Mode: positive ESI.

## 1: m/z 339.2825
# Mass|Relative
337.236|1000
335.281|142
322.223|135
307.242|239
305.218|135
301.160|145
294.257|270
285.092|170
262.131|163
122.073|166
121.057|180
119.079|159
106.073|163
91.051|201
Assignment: Losses from the precursor: CH3NO to 294.257. By mass alone: 119.079 C4H11N2O2+. RT = 21.3 min

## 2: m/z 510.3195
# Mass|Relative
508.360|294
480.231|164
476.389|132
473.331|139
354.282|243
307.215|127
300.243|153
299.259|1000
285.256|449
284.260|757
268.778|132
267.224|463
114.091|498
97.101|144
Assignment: By mass alone: 97.101 C7H13+. RT = 21.4 min

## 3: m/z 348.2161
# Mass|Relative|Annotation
346.185|197|
332.239|97|
331.205|199|
330.207|1000|C20H28NO3+ (H2O lost)
313.197|304|
312.198|938|C20H26NO2+ (2 H2O lost)
307.279|136|
290.251|239|
284.208|99|
146.057|82|
130.041|85|
108.081|105|C7H10N+
105.037|104|
91.051|101|
Assignment: Best ion formula, uncertain: C20H30NO4+. (p = 0.70). RT = 21.4 min

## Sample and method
Sample origin: Bacteria (unidentified marine isolate)
MS platform: micrOTOF-Q II
Run details: insecticidal activity class: C; material: bacterial culture extract; medium: A1 liquid medium; extract: ethyl acetate; method: C18 reverse phase, ESI positive, micrOTOF-Q II
Title: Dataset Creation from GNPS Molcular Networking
Tags: Marine, Bacteria
Accession: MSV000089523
